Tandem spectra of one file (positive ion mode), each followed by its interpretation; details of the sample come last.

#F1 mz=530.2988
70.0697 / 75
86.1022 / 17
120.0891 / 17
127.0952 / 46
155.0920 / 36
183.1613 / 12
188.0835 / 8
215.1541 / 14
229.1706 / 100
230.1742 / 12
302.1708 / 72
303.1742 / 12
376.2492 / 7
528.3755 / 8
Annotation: [M+H]+ of C27H39N5O6; a weak lead is CCC(C)C(NC(=O)C1CCCN1C(=O)C(Cc1ccccc1)NC(=O)C1CCCN1C(=O)CN)C(=O)O or something close to it. This scan alone may not settle the call. Confidence 0.51. It comes off at 258 s.
Peak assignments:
302.1708 C13H24N3O5+
229.1706 C15H21N2+
215.1541 C14H19N2+
183.1613 C9H19N4+
155.0920 C6H11N4O+
Possible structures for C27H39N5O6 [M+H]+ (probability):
CCC(C)C(NC(=O)C1CCCN1C(=O)C(Cc1ccccc1)NC(=O)C1CCCN1C(=O)CN)C(=O)O, p=0.17
CC(C)CC(NC(=O)C1CCCN1C(=O)C(Cc1ccccc1)NC(=O)C1CCCN1C(=O)CN)C(=O)O, p=0.07
other, p=0.76

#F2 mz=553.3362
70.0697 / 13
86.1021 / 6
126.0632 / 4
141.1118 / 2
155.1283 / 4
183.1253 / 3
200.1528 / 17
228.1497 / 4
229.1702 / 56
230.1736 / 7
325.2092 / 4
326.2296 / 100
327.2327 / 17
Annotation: Likely formula C26H44N6O7 ([M+H]+, ion C26H45N6O7+). This scan alone may not settle the call. Confidence 0.92. It comes off at 258 s.
Peak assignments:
326.2296 C13H32N3O6+
229.1702 C15H21N2+

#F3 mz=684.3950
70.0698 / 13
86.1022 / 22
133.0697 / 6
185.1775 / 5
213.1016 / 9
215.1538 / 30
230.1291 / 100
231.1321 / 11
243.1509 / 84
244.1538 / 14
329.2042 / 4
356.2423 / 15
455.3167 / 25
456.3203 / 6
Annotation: Likely formula C31H53N7O10 ([M+H]+, ion C31H54N7O10+). This scan alone may not settle the call. Confidence 0.90. It comes off at 259 s.
Peak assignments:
356.2423 C19H34NO5+
329.2042 C11H29N4O7+
230.1291 C13H16N3O+
215.1538 C14H19N2+
213.1016 C13H13N2O+

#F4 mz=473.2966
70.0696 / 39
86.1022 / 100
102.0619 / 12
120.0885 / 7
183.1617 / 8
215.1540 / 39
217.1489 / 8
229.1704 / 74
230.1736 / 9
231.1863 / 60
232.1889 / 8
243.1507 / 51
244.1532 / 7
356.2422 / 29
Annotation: Tentative composition C22H41N4O7+. This scan alone may not settle the call. Confidence 0.67. It comes off at 258 s.
Peak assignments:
356.2422 C19H34NO5+
231.1863 C15H23N2+
229.1704 C15H21N2+
215.1540 C14H19N2+

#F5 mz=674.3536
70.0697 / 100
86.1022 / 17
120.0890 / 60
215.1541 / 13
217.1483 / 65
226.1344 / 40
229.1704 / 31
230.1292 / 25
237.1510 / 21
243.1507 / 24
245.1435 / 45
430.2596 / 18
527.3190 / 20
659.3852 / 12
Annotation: Tentative composition C32H48N7O9+. This scan alone may not settle the call. It comes off at 259 s.

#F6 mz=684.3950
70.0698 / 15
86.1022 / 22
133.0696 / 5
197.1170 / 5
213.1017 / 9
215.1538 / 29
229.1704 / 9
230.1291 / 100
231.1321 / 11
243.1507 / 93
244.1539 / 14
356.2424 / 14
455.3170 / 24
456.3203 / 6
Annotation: Likely formula C31H53N7O10 ([M+H]+, ion C31H54N7O10+). Likely class: Carboxylic acids and derivatives. This scan alone may not settle the call. Confidence 0.90. It comes off at 258 s.
Peak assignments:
356.2424 C19H34NO5+
230.1291 C13H16N3O+
229.1704 C15H21N2+
215.1538 C14H19N2+
213.1017 C13H13N2O+
197.1170 C11H17O3+

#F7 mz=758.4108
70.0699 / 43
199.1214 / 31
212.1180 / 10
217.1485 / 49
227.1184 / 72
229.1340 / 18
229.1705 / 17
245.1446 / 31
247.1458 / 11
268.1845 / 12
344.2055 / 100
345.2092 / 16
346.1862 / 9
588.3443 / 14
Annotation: Likely formula C37H55N7O10 ([M+H]+, ion C37H56N7O10+). This scan alone may not settle the call. Confidence 0.81. It comes off at 257 s.
Peak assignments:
588.3443 C35H46N3O5+
229.1705 C15H21N2+
229.1340 C14H17N2O+
227.1184 C14H15N2O+
212.1180 C13H14N3+
Possible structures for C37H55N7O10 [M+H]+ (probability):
CC(NC(=O)C(N)C(C)C)C(=O)N1CCCC1C(=O)NC(Cc1ccccc1)C(=O)N1CCCC1C(=O)NC(CCC(=O)O)C(=O)NC(C(=O)O)C(C)C (in silico), p=0.18
other, p=0.82

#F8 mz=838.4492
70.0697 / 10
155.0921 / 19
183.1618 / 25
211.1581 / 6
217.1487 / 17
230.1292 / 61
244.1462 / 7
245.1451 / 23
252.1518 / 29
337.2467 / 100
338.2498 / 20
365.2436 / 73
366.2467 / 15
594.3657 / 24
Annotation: Likely formula C41H59N9O10 ([M+H]+, ion C41H60N9O10+). This scan alone may not settle the call. Confidence 0.90. It comes off at 257 s.
Peak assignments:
337.2467 C15H29N8O+
230.1292 C13H16N3O+
155.0921 C6H11N4O+
Possible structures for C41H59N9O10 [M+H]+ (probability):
CCC(C)C(NC(=O)C1CCCN1C(=O)CNC(=O)C1CCCN1C(=O)C(Cc1ccccc1)NC(=O)C1CCCN1)C(=O)N1CCCC1C(=O)NC(CC(N)=O)C(=O)O, p=0.42
CC(C)CC(NC(=O)C1CCCN1C(=O)CNC(=O)C1CCCN1C(=O)C(Cc1ccccc1)NC(=O)C1CCCN1)C(=O)N1CCCC1C(=O)NC(CC(N)=O)C(=O)O (in silico), p=0.04
other, p=0.54

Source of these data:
Species: Burkholderia
MS platform: impact
Preparation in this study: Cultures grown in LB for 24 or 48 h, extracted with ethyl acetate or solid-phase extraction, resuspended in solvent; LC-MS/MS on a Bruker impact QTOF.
This injection: genotype: hmgA variant; medium: LB; extract: solid-phase extraction; strain: Burkholderia cenocepacia J2315
Project: Burkholderia trimethoprim LB
